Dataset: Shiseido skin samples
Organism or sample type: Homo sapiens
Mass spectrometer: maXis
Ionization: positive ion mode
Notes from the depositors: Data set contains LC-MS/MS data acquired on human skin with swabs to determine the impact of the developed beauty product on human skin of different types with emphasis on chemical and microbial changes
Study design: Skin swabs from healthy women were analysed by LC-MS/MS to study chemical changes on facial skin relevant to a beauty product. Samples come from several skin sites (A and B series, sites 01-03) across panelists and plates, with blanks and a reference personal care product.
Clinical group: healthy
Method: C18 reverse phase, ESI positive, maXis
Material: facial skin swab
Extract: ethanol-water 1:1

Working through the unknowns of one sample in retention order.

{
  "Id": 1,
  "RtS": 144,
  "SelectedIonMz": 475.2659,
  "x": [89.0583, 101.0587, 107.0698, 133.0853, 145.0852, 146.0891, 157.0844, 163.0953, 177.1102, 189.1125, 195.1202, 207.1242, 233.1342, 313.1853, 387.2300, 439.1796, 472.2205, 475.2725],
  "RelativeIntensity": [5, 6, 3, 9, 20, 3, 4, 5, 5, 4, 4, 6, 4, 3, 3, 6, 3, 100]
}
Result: Low-mass fragments fit 107.0698 C4H11O3+, 89.0583 C4H9O2+.

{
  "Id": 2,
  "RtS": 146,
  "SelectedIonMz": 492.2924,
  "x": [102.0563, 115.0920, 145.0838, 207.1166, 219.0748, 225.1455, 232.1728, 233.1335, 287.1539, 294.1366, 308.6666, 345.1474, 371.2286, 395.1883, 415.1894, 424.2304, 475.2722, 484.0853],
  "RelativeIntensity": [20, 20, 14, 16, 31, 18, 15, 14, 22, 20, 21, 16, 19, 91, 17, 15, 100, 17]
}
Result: Precursor loses C5H8 to 424.2304. Low-mass fragments fit 102.0563 C4H8NO2+.

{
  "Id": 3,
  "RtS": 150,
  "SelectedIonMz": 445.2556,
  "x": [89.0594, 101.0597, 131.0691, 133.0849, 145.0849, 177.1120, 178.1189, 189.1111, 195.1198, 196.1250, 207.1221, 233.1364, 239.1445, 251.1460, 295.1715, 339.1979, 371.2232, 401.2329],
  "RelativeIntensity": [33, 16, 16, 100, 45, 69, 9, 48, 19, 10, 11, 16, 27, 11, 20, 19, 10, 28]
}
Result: Formula candidates: C21H37N2O8+ 0.18. Low-mass fragments fit 89.0594 C4H9O2+.

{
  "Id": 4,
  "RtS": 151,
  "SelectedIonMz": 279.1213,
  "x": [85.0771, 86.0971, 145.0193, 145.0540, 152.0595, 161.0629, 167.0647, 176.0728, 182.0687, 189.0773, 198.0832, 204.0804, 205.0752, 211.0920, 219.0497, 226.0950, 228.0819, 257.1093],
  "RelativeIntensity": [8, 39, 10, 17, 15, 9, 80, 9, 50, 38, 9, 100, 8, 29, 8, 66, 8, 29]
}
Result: Low-mass fragments fit 86.0971 C5H12N+, 85.0771 C4H9N2+.

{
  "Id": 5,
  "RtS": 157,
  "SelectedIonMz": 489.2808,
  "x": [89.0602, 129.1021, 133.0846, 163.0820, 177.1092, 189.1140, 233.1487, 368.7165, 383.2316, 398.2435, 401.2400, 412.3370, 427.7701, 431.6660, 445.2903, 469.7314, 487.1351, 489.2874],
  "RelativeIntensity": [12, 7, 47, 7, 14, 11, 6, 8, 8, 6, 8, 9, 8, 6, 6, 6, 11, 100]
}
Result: Precursor loses CO2 to 445.2903. Low-mass fragments fit 89.0602 C4H9O2+.

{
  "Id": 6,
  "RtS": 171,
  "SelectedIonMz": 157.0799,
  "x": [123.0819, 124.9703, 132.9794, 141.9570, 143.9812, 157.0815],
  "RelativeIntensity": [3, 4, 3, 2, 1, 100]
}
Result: Best ion formula, uncertain: C7H13N2S+. A better scan would help confirm this.

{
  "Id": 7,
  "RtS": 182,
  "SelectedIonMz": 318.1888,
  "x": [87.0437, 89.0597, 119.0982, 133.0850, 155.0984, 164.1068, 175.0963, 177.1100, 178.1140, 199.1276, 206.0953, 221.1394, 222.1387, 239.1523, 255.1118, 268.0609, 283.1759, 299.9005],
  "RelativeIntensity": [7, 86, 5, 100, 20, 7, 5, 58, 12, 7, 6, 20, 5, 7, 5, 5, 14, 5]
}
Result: Low-mass fragments fit 89.0597 C4H9O2+, 87.0437 C4H7O2+.

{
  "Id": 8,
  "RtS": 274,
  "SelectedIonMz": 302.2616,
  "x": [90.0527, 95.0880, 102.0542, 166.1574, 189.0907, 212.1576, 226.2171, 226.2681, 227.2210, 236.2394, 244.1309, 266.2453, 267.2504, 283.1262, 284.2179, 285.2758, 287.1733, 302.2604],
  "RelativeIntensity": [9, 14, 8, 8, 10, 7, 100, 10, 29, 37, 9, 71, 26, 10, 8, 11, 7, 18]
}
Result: Low-mass fragments fit 102.0542 C4H8NO2+.

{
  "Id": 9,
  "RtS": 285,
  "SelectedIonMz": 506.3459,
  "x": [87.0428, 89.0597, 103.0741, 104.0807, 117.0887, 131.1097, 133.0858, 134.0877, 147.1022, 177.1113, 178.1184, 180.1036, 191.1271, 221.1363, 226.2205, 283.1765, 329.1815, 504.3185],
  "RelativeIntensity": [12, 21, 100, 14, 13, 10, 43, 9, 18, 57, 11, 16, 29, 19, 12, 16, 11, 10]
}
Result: Low-mass fragments fit 104.0807 C3H10N3O+, 89.0597 C4H9O2+, 87.0428 C4H7O2+.

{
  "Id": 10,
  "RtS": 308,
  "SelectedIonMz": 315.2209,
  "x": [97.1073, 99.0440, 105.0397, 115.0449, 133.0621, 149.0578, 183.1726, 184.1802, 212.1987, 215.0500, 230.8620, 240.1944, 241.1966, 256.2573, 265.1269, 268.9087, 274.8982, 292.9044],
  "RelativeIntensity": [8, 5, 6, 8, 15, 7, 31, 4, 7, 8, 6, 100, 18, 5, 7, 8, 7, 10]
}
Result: Formula candidates: C15H31N4OS+ 0.14.

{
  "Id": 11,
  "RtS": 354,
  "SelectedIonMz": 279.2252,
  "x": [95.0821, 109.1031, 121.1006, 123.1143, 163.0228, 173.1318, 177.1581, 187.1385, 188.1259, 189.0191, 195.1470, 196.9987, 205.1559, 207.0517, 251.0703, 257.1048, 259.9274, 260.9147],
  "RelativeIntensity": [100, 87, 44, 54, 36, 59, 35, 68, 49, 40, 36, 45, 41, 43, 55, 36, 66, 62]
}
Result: Unassigned.

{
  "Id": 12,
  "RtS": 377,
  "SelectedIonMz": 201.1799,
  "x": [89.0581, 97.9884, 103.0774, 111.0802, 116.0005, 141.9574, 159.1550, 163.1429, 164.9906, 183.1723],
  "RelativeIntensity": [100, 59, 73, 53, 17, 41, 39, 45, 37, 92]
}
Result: Not annotated.

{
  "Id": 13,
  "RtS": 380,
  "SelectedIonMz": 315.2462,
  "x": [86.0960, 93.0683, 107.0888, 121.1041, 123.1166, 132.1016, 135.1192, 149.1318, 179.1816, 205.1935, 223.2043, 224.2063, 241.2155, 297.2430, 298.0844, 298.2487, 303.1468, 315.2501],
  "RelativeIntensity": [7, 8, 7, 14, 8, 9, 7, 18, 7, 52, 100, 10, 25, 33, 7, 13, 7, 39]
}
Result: Low-mass fragments fit 86.0960 C5H12N+.

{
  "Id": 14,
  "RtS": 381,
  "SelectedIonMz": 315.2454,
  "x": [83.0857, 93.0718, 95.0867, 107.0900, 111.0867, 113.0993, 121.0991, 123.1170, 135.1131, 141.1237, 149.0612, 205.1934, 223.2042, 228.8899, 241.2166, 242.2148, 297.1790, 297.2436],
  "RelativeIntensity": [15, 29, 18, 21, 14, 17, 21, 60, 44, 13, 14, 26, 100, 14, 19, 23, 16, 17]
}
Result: Low-mass fragments fit 95.0867 C7H11+, 93.0718 C7H9+, 83.0857 C6H11+.

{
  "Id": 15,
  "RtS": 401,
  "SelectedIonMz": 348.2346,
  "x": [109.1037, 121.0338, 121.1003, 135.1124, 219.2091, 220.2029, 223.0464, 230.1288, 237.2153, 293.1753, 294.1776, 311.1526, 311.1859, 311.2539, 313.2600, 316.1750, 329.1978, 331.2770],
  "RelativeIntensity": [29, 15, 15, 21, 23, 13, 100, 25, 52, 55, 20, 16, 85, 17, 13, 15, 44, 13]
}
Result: Best ion formula, uncertain: C17H34NO6+. This spectrum alone may not be enough to confirm it. Some main peaks are unassigned, so the spectrum may be mixed.

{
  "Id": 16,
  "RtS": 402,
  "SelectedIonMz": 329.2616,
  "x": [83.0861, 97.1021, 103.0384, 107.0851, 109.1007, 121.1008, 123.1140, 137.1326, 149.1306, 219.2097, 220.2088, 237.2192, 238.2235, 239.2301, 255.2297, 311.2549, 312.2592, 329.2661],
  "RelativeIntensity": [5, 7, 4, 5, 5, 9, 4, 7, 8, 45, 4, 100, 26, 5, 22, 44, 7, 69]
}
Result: Formula candidates: C18H37N2OS+ 0.09. Low-mass fragments fit 97.1021 C7H13+.

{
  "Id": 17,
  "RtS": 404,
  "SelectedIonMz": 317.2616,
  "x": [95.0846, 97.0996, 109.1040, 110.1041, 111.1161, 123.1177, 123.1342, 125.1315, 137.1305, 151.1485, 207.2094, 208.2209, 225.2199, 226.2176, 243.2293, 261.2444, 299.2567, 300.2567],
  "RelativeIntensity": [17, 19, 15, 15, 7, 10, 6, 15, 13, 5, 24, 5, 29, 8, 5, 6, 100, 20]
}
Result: Low-mass fragments fit 125.1315 C9H17+, 123.1177 C9H15+, 111.1161 C8H15+, 97.0996 C7H13+.

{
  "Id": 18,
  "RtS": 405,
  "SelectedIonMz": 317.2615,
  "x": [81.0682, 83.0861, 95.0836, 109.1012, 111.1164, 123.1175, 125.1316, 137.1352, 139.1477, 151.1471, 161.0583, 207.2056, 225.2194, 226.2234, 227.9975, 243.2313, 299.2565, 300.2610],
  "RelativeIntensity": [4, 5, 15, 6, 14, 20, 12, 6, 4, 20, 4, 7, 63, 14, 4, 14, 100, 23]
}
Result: Low-mass fragments fit 125.1316 C9H17+, 123.1175 C9H15+, 111.1164 C8H15+.

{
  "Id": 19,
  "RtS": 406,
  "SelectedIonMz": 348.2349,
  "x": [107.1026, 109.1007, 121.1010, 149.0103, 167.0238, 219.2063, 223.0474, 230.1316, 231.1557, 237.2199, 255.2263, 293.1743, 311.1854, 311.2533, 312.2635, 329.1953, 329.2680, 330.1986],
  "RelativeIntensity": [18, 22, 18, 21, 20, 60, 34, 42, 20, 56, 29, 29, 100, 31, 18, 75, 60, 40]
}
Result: No confident match or formula.

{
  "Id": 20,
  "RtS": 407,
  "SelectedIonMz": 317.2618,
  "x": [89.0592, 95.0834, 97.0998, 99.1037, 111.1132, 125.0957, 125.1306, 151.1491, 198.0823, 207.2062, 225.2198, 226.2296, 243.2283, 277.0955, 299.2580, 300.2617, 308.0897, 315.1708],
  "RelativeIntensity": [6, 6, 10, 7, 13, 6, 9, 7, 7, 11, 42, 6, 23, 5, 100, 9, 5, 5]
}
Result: Low-mass fragments fit 151.1491 C11H19+, 97.0998 C7H13+, 89.0592 C4H9O2+.

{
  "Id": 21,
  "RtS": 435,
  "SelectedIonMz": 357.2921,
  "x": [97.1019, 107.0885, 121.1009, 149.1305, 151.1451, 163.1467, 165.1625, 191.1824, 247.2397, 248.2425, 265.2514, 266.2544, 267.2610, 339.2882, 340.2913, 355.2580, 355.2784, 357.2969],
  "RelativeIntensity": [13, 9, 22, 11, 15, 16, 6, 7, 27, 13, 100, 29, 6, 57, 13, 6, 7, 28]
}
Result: Low-mass fragments fit 97.1019 C7H13+.

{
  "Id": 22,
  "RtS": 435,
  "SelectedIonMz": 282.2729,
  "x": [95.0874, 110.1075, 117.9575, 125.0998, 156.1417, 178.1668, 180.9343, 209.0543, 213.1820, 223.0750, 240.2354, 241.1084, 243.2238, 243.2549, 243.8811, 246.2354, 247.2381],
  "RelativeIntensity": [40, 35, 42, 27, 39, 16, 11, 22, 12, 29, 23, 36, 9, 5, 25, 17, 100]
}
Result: Precursor loses H2O + NH3 to 247.2381.

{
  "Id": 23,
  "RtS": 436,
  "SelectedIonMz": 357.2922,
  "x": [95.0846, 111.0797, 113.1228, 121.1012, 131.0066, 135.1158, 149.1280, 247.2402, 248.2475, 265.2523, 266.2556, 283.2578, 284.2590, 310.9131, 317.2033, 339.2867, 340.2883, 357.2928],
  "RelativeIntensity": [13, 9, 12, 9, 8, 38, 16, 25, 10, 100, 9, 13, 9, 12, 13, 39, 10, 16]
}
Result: No annotation.

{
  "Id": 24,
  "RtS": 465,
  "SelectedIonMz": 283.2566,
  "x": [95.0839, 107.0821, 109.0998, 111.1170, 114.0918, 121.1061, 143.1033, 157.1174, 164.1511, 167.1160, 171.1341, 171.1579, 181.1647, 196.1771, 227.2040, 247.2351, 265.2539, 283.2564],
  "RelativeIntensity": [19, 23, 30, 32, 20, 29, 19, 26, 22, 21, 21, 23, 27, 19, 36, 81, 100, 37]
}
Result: Precursor loses 2 H2O to 247.2351.

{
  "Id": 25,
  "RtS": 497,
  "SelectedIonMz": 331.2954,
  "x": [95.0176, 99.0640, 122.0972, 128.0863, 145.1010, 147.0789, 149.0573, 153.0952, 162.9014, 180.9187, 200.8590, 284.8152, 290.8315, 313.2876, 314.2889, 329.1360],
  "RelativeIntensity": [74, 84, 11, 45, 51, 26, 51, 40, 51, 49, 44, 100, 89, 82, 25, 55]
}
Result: Precursor loses H2O to 313.2876. Low-mass fragments fit 122.0972 C8H12N+.
